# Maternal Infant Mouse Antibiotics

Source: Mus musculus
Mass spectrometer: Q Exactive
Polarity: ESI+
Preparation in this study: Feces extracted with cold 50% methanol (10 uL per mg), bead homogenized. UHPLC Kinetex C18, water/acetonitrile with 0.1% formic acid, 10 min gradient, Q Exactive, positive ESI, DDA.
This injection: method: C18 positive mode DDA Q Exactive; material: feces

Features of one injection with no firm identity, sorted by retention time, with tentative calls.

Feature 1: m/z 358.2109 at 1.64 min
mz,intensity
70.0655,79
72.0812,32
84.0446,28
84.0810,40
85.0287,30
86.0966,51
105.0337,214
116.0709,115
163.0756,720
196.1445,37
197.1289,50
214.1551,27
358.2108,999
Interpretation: Ion C18H29N3NaO3+, likely [M+Na]+ of C18H29N3O3; structure open. Another ion of the same compound would help confirm this. Estimated probability 0.80.
Assigned peaks: 70.0655 C4H8N+; 72.0812 C4H10N+; 84.0810 C5H10N+; 85.0287 C4H5O2+; 86.0966 C5H12N+; 105.0337 C7H5O+; 116.0709 C5H10NO2+; 163.0756 C10H11O2+; 196.1445 C10H18N3O+; 197.1289 C10H17N2O2+; 358.2108 C18H29N3NaO3+ precursor

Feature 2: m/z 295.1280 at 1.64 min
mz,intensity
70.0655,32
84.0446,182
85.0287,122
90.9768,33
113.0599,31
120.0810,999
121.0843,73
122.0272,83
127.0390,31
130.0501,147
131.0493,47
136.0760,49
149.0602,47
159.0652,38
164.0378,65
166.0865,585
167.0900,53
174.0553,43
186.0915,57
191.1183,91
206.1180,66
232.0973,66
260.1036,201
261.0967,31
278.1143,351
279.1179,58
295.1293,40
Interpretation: Tentatively Glutamylphenylalanine, NC(CCC(=O)NC(Cc1ccccc1)C(=O)O)C(=O)O or a related isomer (C14H18N2O5, [M+H]+). Estimated probability 0.58.
Assigned peaks: 84.0446 C4H6NO+; 85.0287 C4H5O2+; 120.0810 C8H10N+; 130.0501 C5H8NO3+; 131.0493 C9H7O+; 136.0760 C8H10NO+; 149.0602 C9H9O2+; 166.0865 C9H12NO2+; 174.0553 C10H8NO2+; 186.0915 C12H12NO+; 191.1183 C11H15N2O+; 206.1180 C12H16NO2+ loss of C2H3NO3; 232.0973 C13H14NO3+ loss of CH5NO2; 295.1293 C14H19N2O5+ precursor
Candidates for C14H18N2O5 [M+H]+, with the chance of each: Glutamylphenylalanine, NC(CCC(=O)NC(Cc1ccccc1)C(=O)O)C(=O)O (0.18); not listed (0.82)

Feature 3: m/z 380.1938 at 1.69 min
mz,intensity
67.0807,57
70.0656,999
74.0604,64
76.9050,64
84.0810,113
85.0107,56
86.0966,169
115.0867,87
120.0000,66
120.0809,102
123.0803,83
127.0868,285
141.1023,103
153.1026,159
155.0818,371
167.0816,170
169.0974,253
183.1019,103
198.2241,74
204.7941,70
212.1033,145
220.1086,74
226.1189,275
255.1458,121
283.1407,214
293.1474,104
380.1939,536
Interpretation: Small ions: 169.0974 C8H13N2O2+, 167.0816 C8H11N2O2+, 155.0818 C7H11N2O2+, 153.1026 C8H13N2O+, 141.1023 C7H13N2O+, 127.0868 C6H11N2O+, 123.0803 C8H11O+, 120.0809 C8H10N+, 115.0867 C5H11N2O+, 86.0966 C5H12N+, 84.0810 C5H10N+, 74.0604 C3H8NO+, 70.0656 C4H8N+. Commonly read as 86.0966 (leucine or isoleucine immonium), 70.0656 (proline immonium), though other structures fit. Tentative formulas, best first: C17H26N5O5+, score 0.08.

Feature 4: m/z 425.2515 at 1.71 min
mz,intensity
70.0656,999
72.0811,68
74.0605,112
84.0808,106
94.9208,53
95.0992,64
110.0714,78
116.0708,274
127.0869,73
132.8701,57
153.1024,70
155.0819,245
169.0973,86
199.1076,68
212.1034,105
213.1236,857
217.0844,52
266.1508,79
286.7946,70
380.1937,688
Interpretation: Mass differences fit C2H7N to 380.1937. Small ions: 169.0973 C8H13N2O2+, 155.0819 C7H11N2O2+, 153.1024 C8H13N2O+, 127.0869 C6H11N2O+, 116.0708 C5H10NO2+, 110.0714 C5H8N3+, 84.0808 C5H10N+, 74.0605 C3H8NO+, 72.0811 C4H10N+, 70.0656 C4H8N+. Commonly read as 70.0656 (proline immonium), though other structures fit. Tentative formulas, best first: C19H33N6O5+, score 0.13.

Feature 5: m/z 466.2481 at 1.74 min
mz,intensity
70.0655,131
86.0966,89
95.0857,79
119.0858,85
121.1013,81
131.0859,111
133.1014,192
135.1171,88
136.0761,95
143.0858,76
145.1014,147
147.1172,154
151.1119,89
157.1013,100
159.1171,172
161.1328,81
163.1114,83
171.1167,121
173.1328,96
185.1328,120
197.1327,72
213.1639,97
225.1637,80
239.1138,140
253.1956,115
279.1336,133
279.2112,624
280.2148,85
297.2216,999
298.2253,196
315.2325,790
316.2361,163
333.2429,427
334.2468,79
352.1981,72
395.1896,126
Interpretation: Small ions: 173.1328 C13H17+, 171.1167 C13H15+, 161.1328 C12H17+, 159.1171 C12H15+, 157.1013 C12H13+, 151.1119 C10H15O+, 147.1172 C11H15+, 145.1014 C11H13+, 143.0858 C11H11+, 136.0761 C8H10NO+, 135.1171 C10H15+, 133.1014 C10H13+, 131.0859 C10H11+, 119.0858 C9H11+, 95.0857 C7H11+, 86.0966 C5H12N+, 70.0655 C4H8N+.

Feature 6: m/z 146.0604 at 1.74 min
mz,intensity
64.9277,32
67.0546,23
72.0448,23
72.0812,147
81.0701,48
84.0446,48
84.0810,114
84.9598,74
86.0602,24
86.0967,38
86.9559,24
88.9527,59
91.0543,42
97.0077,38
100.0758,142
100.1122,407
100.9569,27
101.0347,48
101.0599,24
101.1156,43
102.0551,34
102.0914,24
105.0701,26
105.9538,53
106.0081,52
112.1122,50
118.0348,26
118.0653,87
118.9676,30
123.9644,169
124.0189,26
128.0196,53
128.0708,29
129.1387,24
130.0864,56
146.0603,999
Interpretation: Ion formula probably C9H8NO+. This scan alone may not settle the call.

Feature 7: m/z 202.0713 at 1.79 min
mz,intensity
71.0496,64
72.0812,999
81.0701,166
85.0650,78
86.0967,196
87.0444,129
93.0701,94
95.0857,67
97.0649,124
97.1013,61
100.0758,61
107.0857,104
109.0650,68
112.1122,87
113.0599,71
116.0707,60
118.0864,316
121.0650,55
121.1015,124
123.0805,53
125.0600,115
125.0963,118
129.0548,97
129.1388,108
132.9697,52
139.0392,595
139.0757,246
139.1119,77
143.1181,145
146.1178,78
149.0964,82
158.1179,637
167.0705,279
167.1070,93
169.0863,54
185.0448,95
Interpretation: Ion formula probably C8H12NO5+. Estimated probability 0.88.
Assigned peaks: 71.0496 C4H7O+; 72.0812 C4H10N+; 81.0701 C6H9+; 85.0650 C5H9O+; 86.0967 C5H12N+; 87.0444 C4H7O2+; 93.0701 C7H9+; 95.0857 C7H11+; 97.0649 C6H9O+; 100.0758 C5H10NO+; 109.0650 C7H9O+ loss of CH3NO4; 113.0599 C6H9O2+ loss of C2H3NO3; 116.0707 C5H10NO2+ loss of C3H2O3; 118.0864 C5H12NO2+ loss of C3O3; 125.0600 C7H9O2+ loss of CH3NO3; 129.0548 C6H9O3+ loss of C2H3NO2; 139.0392 C7H7O3+ loss of CH5NO2; 185.0448 C8H9O5+ loss of NH3
Candidates for C8H8O5 [M+NH4]+, with the chance of each: 3,4-Dihydroxymandelic acid, O=C(O)C(O)c1ccc(O)c(O)c1 (0.10); not listed (0.90)

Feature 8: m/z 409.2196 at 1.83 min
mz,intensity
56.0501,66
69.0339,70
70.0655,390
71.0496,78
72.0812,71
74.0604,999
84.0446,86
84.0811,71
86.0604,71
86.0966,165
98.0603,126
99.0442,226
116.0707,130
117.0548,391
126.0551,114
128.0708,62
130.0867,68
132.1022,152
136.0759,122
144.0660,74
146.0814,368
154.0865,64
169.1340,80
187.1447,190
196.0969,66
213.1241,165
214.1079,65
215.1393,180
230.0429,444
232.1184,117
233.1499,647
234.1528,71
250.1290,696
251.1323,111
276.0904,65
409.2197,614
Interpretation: Ion formula probably C17H33N2O9+. Estimated probability 0.50.
Assigned peaks: 56.0501 C3H6N+; 69.0339 C4H5O+; 70.0655 C4H8N+; 71.0496 C4H7O+; 72.0812 C4H10N+; 74.0604 C3H8NO+; 84.0446 C4H6NO+; 84.0811 C5H10N+; 86.0604 C4H8NO+; 86.0966 C5H12N+; 98.0603 C5H8NO+; 99.0442 C5H7O2+; 116.0707 C5H10NO2+; 117.0548 C5H9O3+; 126.0551 C6H8NO2+; 128.0708 C6H10NO2+; 130.0867 C6H12NO2+; 132.1022 C6H14NO2+; 136.0759 C8H10NO+; 144.0660 C6H10NO3+; 146.0814 C6H12NO3+; 154.0865 C8H12NO2+; 169.1340 C9H17N2O+; 187.1447 C9H19N2O2+; 196.0969 C10H14NO3+; 213.1241 C10H17N2O3+; 214.1079 C10H16NO4+; 215.1393 C10H19N2O3+; 232.1184 C10H18NO5+; 233.1499 C10H21N2O4+; 250.1290 C10H20NO6+; 409.2197 C17H33N2O9+ precursor

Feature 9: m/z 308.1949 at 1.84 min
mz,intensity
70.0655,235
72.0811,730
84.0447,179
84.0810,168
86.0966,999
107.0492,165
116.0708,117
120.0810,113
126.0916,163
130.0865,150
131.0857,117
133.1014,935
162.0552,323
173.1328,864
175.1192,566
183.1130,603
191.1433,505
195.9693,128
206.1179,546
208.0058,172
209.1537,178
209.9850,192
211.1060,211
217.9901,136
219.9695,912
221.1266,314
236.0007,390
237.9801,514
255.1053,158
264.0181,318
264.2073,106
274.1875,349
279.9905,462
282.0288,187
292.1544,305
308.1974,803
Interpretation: Ion formula probably C16H26N3O3+. Estimated probability 0.72.
Assigned peaks: 70.0655 C4H8N+; 72.0811 C4H10N+; 84.0447 C4H6NO+; 84.0810 C5H10N+; 86.0966 C5H12N+; 107.0492 C7H7O+; 116.0708 C5H10NO2+; 120.0810 C8H10N+; 126.0916 C7H12NO+; 130.0865 C6H12NO2+; 131.0857 C10H11+; 133.1014 C10H13+; 162.0552 C9H8NO2+; 173.1328 C13H17+; 183.1130 C9H15N2O2+; 191.1433 C13H19O+; 206.1179 C12H16NO2+; 209.1537 C13H21O2+ loss of C3H5N3O; 264.2073 C15H26N3O+ loss of CO2; 308.1974 C16H26N3O3+ precursor

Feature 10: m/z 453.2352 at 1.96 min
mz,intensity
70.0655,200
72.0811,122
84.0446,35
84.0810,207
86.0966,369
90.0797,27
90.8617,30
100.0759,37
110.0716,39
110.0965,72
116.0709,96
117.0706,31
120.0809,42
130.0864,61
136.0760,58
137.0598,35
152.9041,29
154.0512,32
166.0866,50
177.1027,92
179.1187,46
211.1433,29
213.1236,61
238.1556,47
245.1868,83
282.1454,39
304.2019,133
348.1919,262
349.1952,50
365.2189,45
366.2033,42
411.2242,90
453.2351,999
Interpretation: Ion formula probably C21H33N4O7+. Estimated probability 0.61.
Assigned peaks: 70.0655 C4H8N+; 72.0811 C4H10N+; 84.0446 C4H6NO+; 84.0810 C5H10N+; 86.0966 C5H12N+; 100.0759 C5H10NO+; 110.0716 C5H8N3+; 110.0965 C7H12N+; 116.0709 C5H10NO2+; 117.0706 C9H9+; 120.0809 C8H10N+; 130.0864 C6H12NO2+; 136.0760 C8H10NO+; 137.0598 C8H9O2+; 166.0866 C9H12NO2+; 177.1027 C10H13N2O+; 179.1187 C10H15N2O+; 213.1236 C10H17N2O3+; 238.1556 C12H20N3O2+; 245.1868 C12H25N2O3+; 282.1454 C13H20N3O4+; 304.2019 C17H26N3O2+; 348.1919 C18H26N3O4+; 365.2189 C18H29N4O4+ loss of C3H4O3; 366.2033 C18H28N3O5+ loss of C3H5NO2; 411.2242 C19H31N4O6+ loss of C2H2O; 453.2351 C21H33N4O7+ precursor

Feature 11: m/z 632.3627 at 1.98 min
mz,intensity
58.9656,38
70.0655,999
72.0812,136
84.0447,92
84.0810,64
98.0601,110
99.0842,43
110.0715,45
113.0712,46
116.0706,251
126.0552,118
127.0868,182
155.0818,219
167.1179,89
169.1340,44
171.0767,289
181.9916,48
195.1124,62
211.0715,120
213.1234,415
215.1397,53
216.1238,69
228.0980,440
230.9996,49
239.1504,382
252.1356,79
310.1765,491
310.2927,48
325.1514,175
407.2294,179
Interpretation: Ion formula probably C27H50N7O10+. This scan alone may not settle the call. Estimated probability 0.74.
Assigned peaks: 70.0655 C4H8N+; 72.0812 C4H10N+; 84.0447 C4H6NO+; 84.0810 C5H10N+; 98.0601 C5H8NO+; 110.0715 C5H8N3+; 113.0712 C5H9N2O+; 116.0706 C5H10NO2+; 126.0552 C6H8NO2+; 127.0868 C6H11N2O+; 155.0818 C7H11N2O2+; 167.1179 C9H15N2O+; 169.1340 C9H17N2O+; 171.0767 C7H11N2O3+; 195.1124 C10H15N2O2+; 211.0715 C9H11N2O4+; 213.1234 C10H17N2O3+; 215.1397 C10H19N2O3+; 228.0980 C9H14N3O4+; 230.9996 C5H3N4O7+; 239.1504 C11H19N4O2+; 310.1765 C15H24N3O4+; 325.1514 C14H21N4O5+

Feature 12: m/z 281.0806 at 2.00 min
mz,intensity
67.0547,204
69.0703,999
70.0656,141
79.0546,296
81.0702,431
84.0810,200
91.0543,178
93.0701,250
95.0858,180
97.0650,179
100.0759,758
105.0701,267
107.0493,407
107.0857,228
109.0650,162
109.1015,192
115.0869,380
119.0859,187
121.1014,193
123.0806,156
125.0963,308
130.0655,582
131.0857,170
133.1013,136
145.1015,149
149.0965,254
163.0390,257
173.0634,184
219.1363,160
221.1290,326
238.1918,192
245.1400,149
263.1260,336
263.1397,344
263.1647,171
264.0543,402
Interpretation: Mass differences fit NH3 to 264.0543. Tentative formulas, best first: C9H17N2O6S+, score 0.78; C12H14ClN4O2+, score 0.19. The first would be C9H16N2O6S as [M+H]+. Under C9H17N2O6S+: fragment formulas: 264.0543 C9H14NO6S+, 173.0634 C8H13O2S+, 130.0655 C9H8N+, 125.0963 C8H13O+, 123.0806 C8H11O+, 119.0859 C9H11+, 115.0869 C5H11N2O+, 109.1015 C8H13+, 109.0650 C7H9O+, 107.0857 C8H11+, 107.0493 C7H7O+, 105.0701 C8H9+, 100.0759 C5H10NO+, 97.0650 C6H9O+, 95.0858 C7H11+, 93.0701 C7H9+, 91.0543 C7H7+, 84.0810 C5H10N+, 81.0702 C6H9+, 79.0546 C6H7+, 70.0656 C4H8N+, 69.0703 C5H9+, 67.0547 C5H7+.

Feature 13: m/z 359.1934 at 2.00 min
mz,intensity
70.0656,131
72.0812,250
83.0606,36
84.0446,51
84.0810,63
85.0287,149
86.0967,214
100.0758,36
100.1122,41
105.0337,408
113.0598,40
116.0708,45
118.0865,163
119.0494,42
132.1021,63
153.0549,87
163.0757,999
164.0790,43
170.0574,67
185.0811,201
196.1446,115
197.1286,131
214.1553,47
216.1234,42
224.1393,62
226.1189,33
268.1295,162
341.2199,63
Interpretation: Mass differences fit C3H9NO2 to 268.1295. Small ions: 153.0549 C8H9O3+, 132.1021 C6H14NO2+, 118.0865 C5H12NO2+, 86.0967 C5H12N+, 85.0287 C4H5O2+, 84.0810 C5H10N+, 84.0446 C4H6NO+, 72.0812 C4H10N+, 70.0656 C4H8N+. Commonly read as 86.0967 (leucine or isoleucine immonium), though other structures fit. Tentative formulas, best first: C15H27N4O6+, score 0.19.

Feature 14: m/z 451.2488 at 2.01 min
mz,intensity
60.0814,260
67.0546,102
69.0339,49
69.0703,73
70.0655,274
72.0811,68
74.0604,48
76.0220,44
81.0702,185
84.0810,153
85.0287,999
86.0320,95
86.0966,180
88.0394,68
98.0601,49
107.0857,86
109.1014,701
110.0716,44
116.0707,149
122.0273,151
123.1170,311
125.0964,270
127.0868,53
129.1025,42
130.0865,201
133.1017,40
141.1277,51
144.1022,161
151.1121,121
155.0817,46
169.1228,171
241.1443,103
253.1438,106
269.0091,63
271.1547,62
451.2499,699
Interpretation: Small ions: 169.1228 C10H17O2+, 151.1121 C10H15O+, 144.1022 C7H14NO2+, 141.1277 C9H17O+, 130.0865 C6H12NO2+, 127.0868 C6H11N2O+, 125.0964 C8H13O+, 123.1170 C9H15+, 116.0707 C5H10NO2+, 109.1014 C8H13+, 107.0857 C8H11+, 88.0394 C3H6NO2+, 86.0966 C5H12N+, 85.0287 C4H5O2+, 84.0810 C5H10N+, 81.0702 C6H9+, 72.0811 C4H10N+, 70.0655 C4H8N+, 69.0703 C5H9+, 67.0546 C5H7+, 60.0814 C3H10N+. Commonly read as 86.0966 (leucine or isoleucine immonium), 85.0287 (the acylcarnitine marker), 84.0810 (lysine or pipecolate immonium), though other structures fit. Tentative formulas, best first: C21H35N6O3S+, score 0.12.

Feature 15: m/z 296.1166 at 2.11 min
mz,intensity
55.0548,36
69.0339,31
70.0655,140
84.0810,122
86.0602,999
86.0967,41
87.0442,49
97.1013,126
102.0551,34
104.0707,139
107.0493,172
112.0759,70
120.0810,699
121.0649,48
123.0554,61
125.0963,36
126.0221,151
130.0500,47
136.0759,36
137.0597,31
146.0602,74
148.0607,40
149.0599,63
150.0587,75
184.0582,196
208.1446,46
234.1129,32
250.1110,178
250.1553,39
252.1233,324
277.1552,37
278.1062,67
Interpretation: Mass differences fit CH2O2 to 250.1110. Small ions: 123.0554 C6H7N2O+, 120.0810 C8H10N+, 112.0759 C6H10NO+, 107.0493 C7H7O+, 104.0707 C4H10NO2+, 97.1013 C7H13+, 86.0602 C4H8NO+, 84.0810 C5H10N+, 70.0655 C4H8N+. Commonly read as 120.0810 (phenylalanine immonium), though other structures fit.

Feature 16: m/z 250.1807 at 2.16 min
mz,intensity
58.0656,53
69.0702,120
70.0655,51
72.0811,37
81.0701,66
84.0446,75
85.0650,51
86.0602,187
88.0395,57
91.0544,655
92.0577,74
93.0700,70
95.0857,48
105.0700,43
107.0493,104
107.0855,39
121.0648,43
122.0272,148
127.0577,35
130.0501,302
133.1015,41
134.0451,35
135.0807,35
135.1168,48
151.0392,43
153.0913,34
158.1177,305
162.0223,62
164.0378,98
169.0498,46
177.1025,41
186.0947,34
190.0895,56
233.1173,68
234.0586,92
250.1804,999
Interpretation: Ion formula probably C15H24NO2+. Estimated probability 0.86.
Assigned peaks: 58.0656 C3H8N+; 69.0702 C5H9+; 70.0655 C4H8N+; 72.0811 C4H10N+; 81.0701 C6H9+; 84.0446 C4H6NO+; 85.0650 C5H9O+; 86.0602 C4H8NO+; 88.0395 C3H6NO2+; 91.0544 C7H7+; 93.0700 C7H9+; 95.0857 C7H11+; 105.0700 C8H9+; 107.0493 C7H7O+; 107.0855 C8H11+; 121.0648 C8H9O+; 133.1015 C10H13+; 135.0807 C9H11O+; 135.1168 C10H15+; 153.0913 C9H13O2+ loss of C6H11N; 158.1177 C8H16NO2+ loss of C7H8; 250.1804 C15H24NO2+ precursor
